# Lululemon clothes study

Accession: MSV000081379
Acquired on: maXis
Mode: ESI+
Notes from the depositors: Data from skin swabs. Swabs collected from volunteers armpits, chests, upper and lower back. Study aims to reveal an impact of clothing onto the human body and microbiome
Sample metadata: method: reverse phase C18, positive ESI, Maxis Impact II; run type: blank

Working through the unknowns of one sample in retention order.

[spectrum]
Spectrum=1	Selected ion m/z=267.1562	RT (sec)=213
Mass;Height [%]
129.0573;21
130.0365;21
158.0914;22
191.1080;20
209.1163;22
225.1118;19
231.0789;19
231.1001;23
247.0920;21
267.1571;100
Best ion formula, uncertain: C15H23O4+. A better scan would help confirm this. Some main peaks are unassigned, so the spectrum may be mixed.

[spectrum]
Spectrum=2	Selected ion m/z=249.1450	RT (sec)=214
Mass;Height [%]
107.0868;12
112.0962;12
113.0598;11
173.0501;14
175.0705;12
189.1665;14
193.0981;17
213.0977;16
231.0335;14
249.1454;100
Best ion formula, uncertain: C13H22NaO3+. Another ion of the same compound would help confirm this.

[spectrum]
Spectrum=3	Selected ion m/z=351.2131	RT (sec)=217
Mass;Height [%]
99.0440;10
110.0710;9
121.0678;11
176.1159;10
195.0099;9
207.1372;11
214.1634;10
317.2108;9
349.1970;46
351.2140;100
Best ion formula, uncertain: C20H31O5+. A better scan would help confirm this.

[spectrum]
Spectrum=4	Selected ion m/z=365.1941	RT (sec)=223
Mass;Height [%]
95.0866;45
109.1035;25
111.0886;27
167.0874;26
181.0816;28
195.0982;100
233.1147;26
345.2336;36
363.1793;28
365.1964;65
Fragments with one fitting formula: 95.0866 C7H11+. Formula: undetermined. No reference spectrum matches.

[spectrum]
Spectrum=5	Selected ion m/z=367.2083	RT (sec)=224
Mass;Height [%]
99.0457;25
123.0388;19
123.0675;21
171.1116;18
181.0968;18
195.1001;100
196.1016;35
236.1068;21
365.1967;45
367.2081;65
Fragments with one fitting formula: 99.0457 C5H7O2+. Formula: undetermined. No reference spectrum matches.

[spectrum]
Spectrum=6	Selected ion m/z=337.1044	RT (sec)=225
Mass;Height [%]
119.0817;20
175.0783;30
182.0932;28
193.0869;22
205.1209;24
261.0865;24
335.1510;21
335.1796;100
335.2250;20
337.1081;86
Best ion formula, uncertain: C18H18NaO5+. Another ion of the same compound would help confirm this. Some main peaks are unassigned, so the spectrum may be mixed.

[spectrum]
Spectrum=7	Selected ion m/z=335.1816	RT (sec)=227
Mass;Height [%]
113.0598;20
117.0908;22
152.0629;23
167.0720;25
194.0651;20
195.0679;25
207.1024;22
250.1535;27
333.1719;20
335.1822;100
Best ion formula, uncertain: C14H27N2O7+. Another ion of the same compound would help confirm this.
Annotated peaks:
  335.1822: C14H27N2O7+ precursor
  207.1024: C12H15O3+
  194.0651: C6H12NO6+
  167.0720: C9H11O3+
  117.0908: C6H13O2+
  113.0598: C6H9O2+

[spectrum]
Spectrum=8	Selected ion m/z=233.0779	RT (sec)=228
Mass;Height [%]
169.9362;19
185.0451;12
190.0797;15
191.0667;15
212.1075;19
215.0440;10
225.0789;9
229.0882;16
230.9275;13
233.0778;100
Best ion formula, uncertain: C11H14NaO4+. Another ion of the same compound would help confirm this.

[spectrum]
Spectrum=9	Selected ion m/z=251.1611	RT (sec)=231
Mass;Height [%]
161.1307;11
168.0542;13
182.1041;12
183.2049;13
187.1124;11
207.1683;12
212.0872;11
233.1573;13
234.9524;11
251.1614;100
Best ion formula, uncertain: C15H23O3+. A better scan would help confirm this.

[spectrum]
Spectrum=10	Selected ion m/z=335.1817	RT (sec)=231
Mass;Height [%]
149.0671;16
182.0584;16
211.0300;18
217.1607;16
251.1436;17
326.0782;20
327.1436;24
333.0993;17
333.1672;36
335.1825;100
Best ion formula, uncertain: C17H28NaO5+. Another ion of the same compound would help confirm this. Some main peaks are unassigned, so the spectrum may be mixed.

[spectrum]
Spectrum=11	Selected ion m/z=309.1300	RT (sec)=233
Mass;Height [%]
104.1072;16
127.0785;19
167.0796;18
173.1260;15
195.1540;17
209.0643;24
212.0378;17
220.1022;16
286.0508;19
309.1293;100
Fragments with one fitting formula: 104.1072 C5H14NO+. Possible markers: 104.1072 (choline). Formula: undetermined. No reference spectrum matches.

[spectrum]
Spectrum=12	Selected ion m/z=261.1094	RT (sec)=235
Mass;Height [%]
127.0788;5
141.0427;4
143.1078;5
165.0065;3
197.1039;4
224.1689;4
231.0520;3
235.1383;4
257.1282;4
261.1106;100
Best ion formula, uncertain: C13H18NaO4+. Another ion of the same compound would help confirm this.

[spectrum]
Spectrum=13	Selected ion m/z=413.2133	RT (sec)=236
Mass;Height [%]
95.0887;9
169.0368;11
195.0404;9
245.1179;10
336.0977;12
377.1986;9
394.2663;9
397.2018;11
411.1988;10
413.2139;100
Composition C19H34NaO8+; not identified further. Another ion of the same compound would help confirm this.

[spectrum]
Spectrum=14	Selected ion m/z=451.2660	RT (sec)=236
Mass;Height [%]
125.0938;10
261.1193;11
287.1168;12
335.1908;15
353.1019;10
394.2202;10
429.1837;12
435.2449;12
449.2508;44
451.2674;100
Formula: undetermined. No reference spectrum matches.

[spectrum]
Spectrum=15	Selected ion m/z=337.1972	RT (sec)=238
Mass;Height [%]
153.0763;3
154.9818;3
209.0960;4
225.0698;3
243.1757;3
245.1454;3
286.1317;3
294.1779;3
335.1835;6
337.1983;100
Best ion formula, uncertain: C15H25N6O3+. A better scan would help confirm this.

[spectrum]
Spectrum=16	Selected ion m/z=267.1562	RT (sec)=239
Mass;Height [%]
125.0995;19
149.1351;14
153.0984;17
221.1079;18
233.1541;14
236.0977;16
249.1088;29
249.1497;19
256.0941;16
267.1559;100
Best ion formula, uncertain: C15H23O4+. A better scan would help confirm this. Some main peaks are unassigned, so the spectrum may be mixed.

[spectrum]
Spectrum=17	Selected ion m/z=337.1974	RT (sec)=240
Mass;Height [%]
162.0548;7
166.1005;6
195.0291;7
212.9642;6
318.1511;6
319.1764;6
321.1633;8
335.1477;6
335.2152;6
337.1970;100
Best ion formula, uncertain: C15H25N6O3+. A better scan would help confirm this.

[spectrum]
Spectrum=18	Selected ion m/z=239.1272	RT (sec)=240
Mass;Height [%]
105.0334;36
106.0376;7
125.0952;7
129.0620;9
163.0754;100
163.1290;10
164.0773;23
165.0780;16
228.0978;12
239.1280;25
Ion C13H19O4+, likely [M+H]+ of C13H18O4; structure open. Likely class: Benzene and substituted derivatives. A better scan would help confirm this.
Annotated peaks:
  239.1280: C13H19O4+ precursor
  163.0754: C10H11O2+
  125.0952: C8H13O+
  105.0334: C7H5O+
Chance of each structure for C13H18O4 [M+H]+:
  1-(2-hydroxypropoxy)propan-2-yl benzoate, CC(O)COCC(C)OC(=O)c1ccccc1, p=30%
  3-(3-hydroxypropoxy)propyl benzoate, O=C(OCCCOCCCO)c1ccccc1, p=11%
  2-(2-hydroxypropoxy)propyl benzoate, CC(O)COC(C)COC(=O)c1ccccc1, p=5%
  1-(1-hydroxypropan-2-yloxy)propan-2-yl benzoate, CC(CO)OCC(C)OC(=O)c1ccccc1, p=5%
  2-(1-hydroxypropan-2-yloxy)propyl benzoate, CC(CO)OC(C)COC(=O)c1ccccc1, p=3%
  other, p=46%

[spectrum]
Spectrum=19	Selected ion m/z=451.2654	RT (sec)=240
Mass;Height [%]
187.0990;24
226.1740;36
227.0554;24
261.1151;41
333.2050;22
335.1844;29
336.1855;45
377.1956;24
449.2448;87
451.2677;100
Formula: undetermined. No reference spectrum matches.

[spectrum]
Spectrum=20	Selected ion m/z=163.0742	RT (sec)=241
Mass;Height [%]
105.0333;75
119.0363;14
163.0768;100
Composition C10H11O2+; not identified further. A better scan would help confirm this.
Annotated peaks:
  163.0768: C10H11O2+ precursor
  105.0333: C7H5O+
Chance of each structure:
  Allyl benzoate, C=CCOC(=O)c1ccccc1 as [M+H]+, p=14%
  Benzoylacetone, CC(=O)CC(=O)c1ccccc1 as [M+H]+, p=6%
  2-phenyl-1,3-dioxan-2-ol, OC1(c2ccccc2)OCCCO1 as [M+H-H2O]+, p=3%
  other, p=77%

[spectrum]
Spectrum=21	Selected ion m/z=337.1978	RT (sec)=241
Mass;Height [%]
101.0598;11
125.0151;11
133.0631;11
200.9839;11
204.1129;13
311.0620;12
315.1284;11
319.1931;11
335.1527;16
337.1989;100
Best ion formula, uncertain: C15H25N6O3+. A better scan would help confirm this.

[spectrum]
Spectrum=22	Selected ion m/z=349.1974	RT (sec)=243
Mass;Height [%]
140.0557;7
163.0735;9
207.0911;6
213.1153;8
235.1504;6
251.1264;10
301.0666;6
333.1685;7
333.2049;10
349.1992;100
Best ion formula, uncertain: C20H29O5+. A better scan would help confirm this.

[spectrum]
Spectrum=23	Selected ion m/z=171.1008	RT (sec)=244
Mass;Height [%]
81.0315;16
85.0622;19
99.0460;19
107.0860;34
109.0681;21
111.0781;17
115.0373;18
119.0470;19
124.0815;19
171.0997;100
Composition C9H15O3+; not identified further. A better scan would help confirm this.

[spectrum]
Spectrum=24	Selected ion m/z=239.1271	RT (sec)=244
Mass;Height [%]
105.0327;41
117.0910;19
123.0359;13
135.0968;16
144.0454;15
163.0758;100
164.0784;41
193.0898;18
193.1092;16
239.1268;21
Ion C13H19O4+, likely [M+H]+ of C13H18O4; structure open. A better scan would help confirm this.
Annotated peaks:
  239.1268: C13H19O4+ precursor
  163.0758: C10H11O2+
  117.0910: C6H13O2+
  105.0327: C7H5O+
Chance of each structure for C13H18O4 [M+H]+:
  1-(2-hydroxypropoxy)propan-2-yl benzoate, CC(O)COCC(C)OC(=O)c1ccccc1, p=31%
  1-(1-hydroxypropan-2-yloxy)propan-2-yl benzoate, CC(CO)OCC(C)OC(=O)c1ccccc1, p=3%
  other, p=66%

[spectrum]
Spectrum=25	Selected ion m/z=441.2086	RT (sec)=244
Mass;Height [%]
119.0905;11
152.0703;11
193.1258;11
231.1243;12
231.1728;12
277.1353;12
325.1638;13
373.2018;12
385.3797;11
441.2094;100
Best ion formula, uncertain: C20H34NaO9+. Another ion of the same compound would help confirm this.

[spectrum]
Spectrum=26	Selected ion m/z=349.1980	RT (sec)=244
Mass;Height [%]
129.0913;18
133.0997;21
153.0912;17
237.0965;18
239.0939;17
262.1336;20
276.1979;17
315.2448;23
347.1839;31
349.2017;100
Best ion formula, uncertain: C20H29O5+. A better scan would help confirm this. Some main peaks are unassigned, so the spectrum may be mixed.

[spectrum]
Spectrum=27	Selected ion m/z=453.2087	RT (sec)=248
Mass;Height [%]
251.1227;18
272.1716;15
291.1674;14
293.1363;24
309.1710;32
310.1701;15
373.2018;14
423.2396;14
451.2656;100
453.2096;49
Best ion formula, uncertain: C21H34NaO9+. Another ion of the same compound would help confirm this.

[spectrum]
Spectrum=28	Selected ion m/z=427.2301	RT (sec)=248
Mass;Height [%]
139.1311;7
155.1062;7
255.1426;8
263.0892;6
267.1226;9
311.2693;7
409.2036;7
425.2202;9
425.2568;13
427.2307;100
Composition C20H36NaO8+; not identified further. Another ion of the same compound would help confirm this.

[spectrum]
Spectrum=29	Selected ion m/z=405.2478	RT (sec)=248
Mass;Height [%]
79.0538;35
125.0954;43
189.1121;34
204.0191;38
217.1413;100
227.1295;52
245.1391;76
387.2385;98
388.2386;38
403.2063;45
Composition C20H37O8+; not identified further. A better scan would help confirm this. Some main peaks are unassigned, so the spectrum may be mixed.

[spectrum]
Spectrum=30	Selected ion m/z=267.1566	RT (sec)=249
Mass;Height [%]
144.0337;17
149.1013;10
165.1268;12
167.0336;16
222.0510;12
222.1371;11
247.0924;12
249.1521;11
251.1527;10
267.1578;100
Best ion formula, uncertain: C15H23O4+. A better scan would help confirm this.

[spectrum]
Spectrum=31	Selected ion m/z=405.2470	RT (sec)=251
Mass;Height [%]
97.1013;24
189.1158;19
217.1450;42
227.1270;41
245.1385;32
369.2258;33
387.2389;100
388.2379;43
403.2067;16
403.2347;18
Best ion formula, uncertain: C20H37O8+.
Annotated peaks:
  387.2389: C20H35O7+
  369.2258: C20H33O6+
  245.1385: C12H21O5+
  227.1270: C12H19O4+
  217.1450: C11H21O4+
  97.1013: C7H13+

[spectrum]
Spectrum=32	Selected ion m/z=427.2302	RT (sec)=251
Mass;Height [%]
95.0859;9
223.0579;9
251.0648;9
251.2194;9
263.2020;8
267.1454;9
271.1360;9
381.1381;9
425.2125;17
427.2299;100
Best ion formula, uncertain: C21H34F2NaO5+. Another ion of the same compound would help confirm this.

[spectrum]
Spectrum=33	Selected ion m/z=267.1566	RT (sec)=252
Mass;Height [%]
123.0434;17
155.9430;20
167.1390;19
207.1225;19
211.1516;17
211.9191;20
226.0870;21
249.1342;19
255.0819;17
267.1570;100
Best ion formula, uncertain: C15H23O4+. A better scan would help confirm this. Some main peaks are unassigned, so the spectrum may be mixed.

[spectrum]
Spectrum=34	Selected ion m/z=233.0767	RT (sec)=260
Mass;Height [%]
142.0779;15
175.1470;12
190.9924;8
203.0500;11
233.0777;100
Best ion formula, uncertain: C11H14NaO4+. A better scan would help confirm this.
